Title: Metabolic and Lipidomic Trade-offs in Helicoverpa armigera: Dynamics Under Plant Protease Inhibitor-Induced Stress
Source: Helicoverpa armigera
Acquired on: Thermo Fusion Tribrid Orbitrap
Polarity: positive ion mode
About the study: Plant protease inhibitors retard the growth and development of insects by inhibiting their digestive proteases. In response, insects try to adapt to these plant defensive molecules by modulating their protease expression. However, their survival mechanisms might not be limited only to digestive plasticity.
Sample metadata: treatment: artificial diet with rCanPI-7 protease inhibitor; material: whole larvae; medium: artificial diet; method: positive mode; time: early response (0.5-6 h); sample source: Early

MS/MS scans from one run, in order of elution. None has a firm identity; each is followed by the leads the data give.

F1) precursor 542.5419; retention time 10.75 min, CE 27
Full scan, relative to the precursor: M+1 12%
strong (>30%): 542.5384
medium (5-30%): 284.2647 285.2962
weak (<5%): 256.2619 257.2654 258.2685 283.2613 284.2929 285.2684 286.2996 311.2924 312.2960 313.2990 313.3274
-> Ion formula probably C34H70NO3+. What was isolated is the M+2 isotope of that ion.

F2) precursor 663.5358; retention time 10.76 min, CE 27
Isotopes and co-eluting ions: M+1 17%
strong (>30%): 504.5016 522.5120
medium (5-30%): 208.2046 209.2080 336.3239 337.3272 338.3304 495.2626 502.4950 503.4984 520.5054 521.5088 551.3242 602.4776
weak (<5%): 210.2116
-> Probably PE-Cer 34:1;O2, C36H73N2O6P, as [M+H]+. What was isolated is the M+2 isotope of that ion. Confidence 0.71.

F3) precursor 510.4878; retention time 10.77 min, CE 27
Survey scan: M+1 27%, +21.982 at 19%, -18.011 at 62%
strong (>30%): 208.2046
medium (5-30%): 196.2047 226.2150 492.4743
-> Probably Cer 32:1;O2, C32H63NO3, as [M+H]+. Confidence 0.75.
Peak formulas, by exact mass: m/z 196.2047 C13H26N+; m/z 208.2046 C14H26N+; m/z 226.2150 C14H28NO+; m/z 492.4743 C32H62NO2+ loss of H2O

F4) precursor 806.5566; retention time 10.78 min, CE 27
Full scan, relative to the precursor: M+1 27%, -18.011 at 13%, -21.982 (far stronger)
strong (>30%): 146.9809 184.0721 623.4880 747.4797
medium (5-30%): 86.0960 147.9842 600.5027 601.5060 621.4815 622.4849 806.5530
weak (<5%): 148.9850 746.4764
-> Mass differences fit C3H9N to 747.4797. By mass alone: 86.0960 C5H12N+.

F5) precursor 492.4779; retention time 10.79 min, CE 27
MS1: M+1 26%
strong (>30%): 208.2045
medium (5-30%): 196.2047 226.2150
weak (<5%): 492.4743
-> Probably Cer 32:1;O2, C32H63NO3, as [M+H-H2O]+. Confidence 0.75.
Peak formulas, by exact mass: m/z 196.2047 C13H26N+; m/z 208.2045 C14H26N+; m/z 226.2150 C14H28NO+; m/z 492.4743 precursor

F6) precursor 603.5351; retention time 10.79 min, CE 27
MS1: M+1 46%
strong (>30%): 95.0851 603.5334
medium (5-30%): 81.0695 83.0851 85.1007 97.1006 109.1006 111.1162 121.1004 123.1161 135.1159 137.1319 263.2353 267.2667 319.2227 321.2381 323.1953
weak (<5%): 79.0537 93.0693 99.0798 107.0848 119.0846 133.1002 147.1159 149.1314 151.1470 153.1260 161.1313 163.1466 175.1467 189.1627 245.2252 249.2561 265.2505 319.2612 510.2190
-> Likely formula C39H72O5 ([M+H-H2O]+, ion C39H71O4+). Likely class: Glycerolipids. Confidence 0.86.
Peak formulas, by exact mass: m/z 79.0537 C6H7+; m/z 81.0695 C6H9+; m/z 83.0851 C6H11+; m/z 85.1007 C6H13+; m/z 93.0693 C7H9+; m/z 95.0851 C7H11+; m/z 97.1006 C7H13+; m/z 99.0798 C6H11O+; m/z 107.0848 C8H11+; m/z 109.1006 C8H13+; m/z 111.1162 C8H15+; m/z 119.0846 C9H11+; m/z 121.1004 C9H13+; m/z 123.1161 C9H15+; m/z 133.1002 C10H13+; m/z 135.1159 C10H15+; m/z 137.1319 C10H17+; m/z 147.1159 C11H15+; m/z 149.1314 C11H17+; m/z 151.1470 C11H19+; m/z 153.1260 C10H17O+; m/z 161.1313 C12H17+; m/z 163.1466 C12H19+; m/z 175.1467 C13H19+; m/z 189.1627 C14H21+; m/z 245.2252 C18H29+; m/z 249.2561 C18H33+; m/z 263.2353 C18H31O+; m/z 265.2505 C18H33O+; m/z 267.2667 C18H35O+; m/z 319.2227 C20H31O3+; m/z 319.2612 C21H35O2+; m/z 321.2381 C20H33O3+; m/z 603.5334 precursor

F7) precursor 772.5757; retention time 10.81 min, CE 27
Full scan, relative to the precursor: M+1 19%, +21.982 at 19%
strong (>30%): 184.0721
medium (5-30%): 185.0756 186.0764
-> Composition C43H81NO8P+; not identified further. What was isolated is the M+2 isotope of that ion. Confidence 0.96.

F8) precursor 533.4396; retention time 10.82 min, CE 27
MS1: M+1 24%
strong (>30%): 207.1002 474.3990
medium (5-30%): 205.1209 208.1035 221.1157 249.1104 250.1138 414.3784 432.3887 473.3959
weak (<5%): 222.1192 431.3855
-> Composition C33H58NO4+; not identified further. What was isolated is the M+1 isotope of that ion.

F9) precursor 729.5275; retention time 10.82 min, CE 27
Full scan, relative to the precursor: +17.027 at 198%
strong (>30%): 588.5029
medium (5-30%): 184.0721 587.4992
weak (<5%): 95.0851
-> Ion formula probably C42H74NaO8+. Another ion of the same compound would help confirm this. Confidence 0.79.
Peak formulas, by exact mass: m/z 95.0851 C7H11+

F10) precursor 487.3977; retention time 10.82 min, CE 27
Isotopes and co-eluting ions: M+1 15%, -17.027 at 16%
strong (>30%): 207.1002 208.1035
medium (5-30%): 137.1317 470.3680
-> Likely formula C31H48O3 ([M+NH4]+, ion C31H52NO3+). What was isolated is the M+1 isotope of that ion. Confidence 0.90.

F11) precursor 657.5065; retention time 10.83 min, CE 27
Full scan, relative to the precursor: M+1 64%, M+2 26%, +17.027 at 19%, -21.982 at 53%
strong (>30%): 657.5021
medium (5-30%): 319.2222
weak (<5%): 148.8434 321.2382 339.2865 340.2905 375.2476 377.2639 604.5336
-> Ion formula probably C39H70NaO6+.
Peak formulas, by exact mass: m/z 319.2222 C18H32NaO3+; m/z 375.2476 C21H36NaO4+; m/z 657.5021 precursor

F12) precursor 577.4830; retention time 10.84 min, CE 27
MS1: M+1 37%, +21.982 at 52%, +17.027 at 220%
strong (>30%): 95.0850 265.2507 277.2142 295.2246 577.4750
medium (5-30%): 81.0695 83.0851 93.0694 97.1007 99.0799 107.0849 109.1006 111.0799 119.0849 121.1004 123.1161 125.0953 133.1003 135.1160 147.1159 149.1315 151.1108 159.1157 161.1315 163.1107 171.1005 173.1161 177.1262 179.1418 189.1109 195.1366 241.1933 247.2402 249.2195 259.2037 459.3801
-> Ion formula probably C36H65O5+. Confidence 0.63.
Peak formulas, by exact mass: m/z 81.0695 C6H9+; m/z 83.0851 C6H11+; m/z 93.0694 C7H9+; m/z 95.0850 C7H11+; m/z 97.1007 C7H13+; m/z 99.0799 C6H11O+; m/z 107.0849 C8H11+; m/z 109.1006 C8H13+; m/z 111.0799 C7H11O+; m/z 119.0849 C9H11+; m/z 121.1004 C9H13+; m/z 123.1161 C9H15+; m/z 125.0953 C8H13O+; m/z 133.1003 C10H13+; m/z 135.1160 C10H15+; m/z 147.1159 C11H15+; m/z 149.1315 C11H17+; m/z 151.1108 C10H15O+; m/z 159.1157 C12H15+; m/z 161.1315 C12H17+; m/z 163.1107 C11H15O+; m/z 171.1005 C9H15O3+; m/z 173.1161 C9H17O3+; m/z 177.1262 C12H17O+; m/z 179.1418 C12H19O+; m/z 189.1109 C9H17O4+; m/z 195.1366 C12H19O2+; m/z 241.1933 C18H25+; m/z 247.2402 C18H31+; m/z 249.2195 C17H29O+; m/z 259.2037 C18H27O+; m/z 265.2507 C18H33O+; m/z 277.2142 C18H29O2+; m/z 295.2246 C18H31O3+; m/z 459.3801 C30H51O3+; m/z 577.4750 precursor

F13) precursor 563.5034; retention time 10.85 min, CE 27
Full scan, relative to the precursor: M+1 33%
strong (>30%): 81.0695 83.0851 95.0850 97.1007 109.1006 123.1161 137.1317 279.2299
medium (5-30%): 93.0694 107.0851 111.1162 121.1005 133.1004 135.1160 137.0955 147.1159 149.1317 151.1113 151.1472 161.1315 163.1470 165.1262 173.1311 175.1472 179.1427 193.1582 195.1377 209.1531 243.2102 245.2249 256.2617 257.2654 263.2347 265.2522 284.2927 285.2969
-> Ion formula probably C36H67O4+. Confidence 0.89.
Peak formulas, by exact mass: m/z 81.0695 C6H9+; m/z 83.0851 C6H11+; m/z 93.0694 C7H9+; m/z 95.0850 C7H11+; m/z 97.1007 C7H13+; m/z 107.0851 C8H11+; m/z 109.1006 C8H13+; m/z 111.1162 C8H15+; m/z 121.1005 C9H13+; m/z 123.1161 C9H15+; m/z 133.1004 C10H13+; m/z 135.1160 C10H15+; m/z 137.0955 C9H13O+; m/z 137.1317 C10H17+; m/z 147.1159 C11H15+; m/z 149.1317 C11H17+; m/z 151.1113 C10H15O+; m/z 151.1472 C11H19+; m/z 161.1315 C12H17+; m/z 163.1470 C12H19+; m/z 165.1262 C11H17O+; m/z 173.1311 C13H17+; m/z 175.1472 C13H19+; m/z 179.1427 C12H19O+; m/z 193.1582 C13H21O+; m/z 195.1377 C12H19O2+; m/z 209.1531 C13H21O2+; m/z 243.2102 C18H27+; m/z 245.2249 C18H29+; m/z 263.2347 C18H31O+; m/z 265.2522 C18H33O+; m/z 279.2299 C18H31O2+

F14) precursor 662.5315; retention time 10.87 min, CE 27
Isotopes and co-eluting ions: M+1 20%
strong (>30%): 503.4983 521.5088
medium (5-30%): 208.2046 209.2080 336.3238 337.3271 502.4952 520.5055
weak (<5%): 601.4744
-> Composition C36H74N2O6P+; not identified further. What was isolated is the M+1 isotope of that ion.

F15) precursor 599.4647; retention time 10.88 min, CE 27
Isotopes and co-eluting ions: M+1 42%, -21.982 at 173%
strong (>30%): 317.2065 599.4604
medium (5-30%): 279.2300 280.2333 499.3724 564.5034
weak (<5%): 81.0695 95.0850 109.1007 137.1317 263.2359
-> Likely formula C36H64O5 ([M+Na]+, ion C36H64NaO5+). Another ion of the same compound would help confirm this. Confidence 0.84.
Peak formulas, by exact mass: m/z 81.0695 C6H9+; m/z 95.0850 C7H11+; m/z 109.1007 C8H13+; m/z 137.1317 C10H17+; m/z 263.2359 C18H31O+; m/z 317.2065 C18H30NaO3+; m/z 499.3724 C30H52NaO4+; m/z 599.4604 precursor

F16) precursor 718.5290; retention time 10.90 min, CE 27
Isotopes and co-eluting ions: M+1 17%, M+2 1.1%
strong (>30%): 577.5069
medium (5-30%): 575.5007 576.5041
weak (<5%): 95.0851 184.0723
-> Probably PE 34:2, C39H74NO8P, as [M+H]+. What was isolated is the M+2 isotope of that ion. Confidence 0.75.
